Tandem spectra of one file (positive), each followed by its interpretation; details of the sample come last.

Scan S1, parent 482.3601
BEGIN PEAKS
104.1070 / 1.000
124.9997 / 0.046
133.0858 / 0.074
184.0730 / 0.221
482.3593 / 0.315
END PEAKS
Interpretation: A weak lead: LPC O-16:0, C24H52NO6P, [M+H]+. Estimated probability 0.67. RT 21.2 min.
Peak formulas, by exact mass: 482.3593 precursor; 184.0730 C5H15NO4P+; 124.9997 C2H6O4P+; 104.1070 C5H14NO+

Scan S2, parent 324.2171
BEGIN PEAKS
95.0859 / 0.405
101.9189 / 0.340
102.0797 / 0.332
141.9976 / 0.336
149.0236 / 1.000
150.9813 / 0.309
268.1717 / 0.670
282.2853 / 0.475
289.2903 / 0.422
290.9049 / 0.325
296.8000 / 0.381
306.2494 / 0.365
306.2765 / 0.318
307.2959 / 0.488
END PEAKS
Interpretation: Best ion formula, uncertain: C18H30NO4+. RT 21.5 min.

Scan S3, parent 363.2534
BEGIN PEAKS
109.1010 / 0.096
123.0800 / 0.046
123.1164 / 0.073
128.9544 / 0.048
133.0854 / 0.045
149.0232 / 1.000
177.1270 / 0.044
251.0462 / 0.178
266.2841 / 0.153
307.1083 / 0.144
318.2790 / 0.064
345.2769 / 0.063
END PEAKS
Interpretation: Candidate ion formulas, none certain: C22H35O4+, score 0.44. By mass alone: 123.1164 C9H15+, 109.1010 C8H13+. RT 21.7 min.

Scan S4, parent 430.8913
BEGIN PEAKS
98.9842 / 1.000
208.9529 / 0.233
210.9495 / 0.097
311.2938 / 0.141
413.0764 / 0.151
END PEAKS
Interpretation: Likely inorganic or metal-containing ion. Estimated probability 0.80. RT 22.0 min.

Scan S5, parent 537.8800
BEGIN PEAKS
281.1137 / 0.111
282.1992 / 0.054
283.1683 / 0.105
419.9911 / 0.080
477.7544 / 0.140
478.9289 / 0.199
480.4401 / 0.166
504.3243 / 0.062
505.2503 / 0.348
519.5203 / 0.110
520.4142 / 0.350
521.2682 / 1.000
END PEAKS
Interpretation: Likely inorganic or metal-containing ion. This scan alone may not settle the call. Estimated probability 0.78. RT 22.2 min.

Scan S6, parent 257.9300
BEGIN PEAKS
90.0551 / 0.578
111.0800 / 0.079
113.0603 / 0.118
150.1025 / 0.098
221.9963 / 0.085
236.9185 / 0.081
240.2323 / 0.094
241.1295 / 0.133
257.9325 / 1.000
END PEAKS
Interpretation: Unassigned. RT 22.4 min.

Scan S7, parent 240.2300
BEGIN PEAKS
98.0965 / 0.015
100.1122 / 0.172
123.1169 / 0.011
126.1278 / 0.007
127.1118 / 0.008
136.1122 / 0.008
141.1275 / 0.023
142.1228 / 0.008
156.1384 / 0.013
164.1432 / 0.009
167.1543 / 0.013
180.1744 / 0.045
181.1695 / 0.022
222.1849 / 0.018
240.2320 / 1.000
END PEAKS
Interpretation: C15H30NO+; most likely C15H29NO as [M+H]+. No structure assigned. Estimated probability 0.73. RT 22.5 min.
Peak formulas, by exact mass: 240.2320 precursor; 180.1744 C12H22N+ loss of C3H8O; 156.1384 C9H18NO+ loss of C6H12; 142.1228 C8H16NO+ loss of C7H14; 141.1275 C9H17O+ loss of C6H13N; 127.1118 C8H15O+; 126.1278 C8H16N+; 123.1169 C9H15+; 100.1122 C6H14N+; 98.0965 C6H12N+

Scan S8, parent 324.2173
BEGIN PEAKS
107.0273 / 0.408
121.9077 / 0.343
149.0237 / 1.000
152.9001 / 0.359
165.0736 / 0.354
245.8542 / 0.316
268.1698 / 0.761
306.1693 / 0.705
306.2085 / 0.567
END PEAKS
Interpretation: Best ion formula, uncertain: C18H30NO4+. RT 22.5 min.

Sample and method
Organism or sample type: Mus musculus; MERS coronavirus
Acquired on: LTQ Orbitrap Velos
Study design: Lipidomics of lungs from hDPP4 transgenic mice infected with mouse-adapted icMERS-CoV at two doses, compared with mock-infected controls, sampled on days 2, 4 and 7. The study is part of a multi-omics compendium of host responses to viral infection.
Dose: 5x10^4 pfu
Material: lung
Strain: C57BL/6J-hDPP4
Treatment: icMERS-CoV MA1 infection, 5x10^4 pfu
Method: lipidomics LC-MS/MS positive mode, LTQ Orbitrap Velos, HSS T3
Time: day 7
Study: Mouse lung lipidome response to an icMERS coronavirus MM001
Accession: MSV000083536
